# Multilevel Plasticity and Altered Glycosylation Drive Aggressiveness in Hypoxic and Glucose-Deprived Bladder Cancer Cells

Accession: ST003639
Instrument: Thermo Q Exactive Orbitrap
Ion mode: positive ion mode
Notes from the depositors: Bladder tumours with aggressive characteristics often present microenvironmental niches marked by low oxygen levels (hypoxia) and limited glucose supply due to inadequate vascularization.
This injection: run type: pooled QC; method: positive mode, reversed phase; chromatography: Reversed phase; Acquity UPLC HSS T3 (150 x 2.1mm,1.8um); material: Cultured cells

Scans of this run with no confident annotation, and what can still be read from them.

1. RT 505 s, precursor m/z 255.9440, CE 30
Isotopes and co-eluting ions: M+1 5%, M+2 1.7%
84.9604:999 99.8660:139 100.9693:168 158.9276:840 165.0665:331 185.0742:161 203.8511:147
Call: Likely inorganic or metal-containing ion. A better scan would help confirm this.

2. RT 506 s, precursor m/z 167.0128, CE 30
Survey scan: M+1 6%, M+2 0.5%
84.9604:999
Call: Likely inorganic or metal-containing ion.

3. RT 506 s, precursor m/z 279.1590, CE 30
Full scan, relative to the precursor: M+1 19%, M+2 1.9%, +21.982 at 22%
57.0708:97[C4H9+] 149.0234:999[C8H5O3+] 150.0269:42
Call: [M+H]+ of C16H22O4; a weak lead is Dibutyl phthalate, CCCCOC(=O)c1ccccc1C(=O)OCCCC or something close to it. Likely class: Benzene and substituted derivatives.
Possible structures for C16H22O4 [M+H]+ (probability): Dibutyl phthalate, CCCCOC(=O)c1ccccc1C(=O)OCCCC (68%); Diisobutyl phthalate, CC(C)COC(=O)c1ccccc1C(=O)OCC(C)C (9%); other (23%)
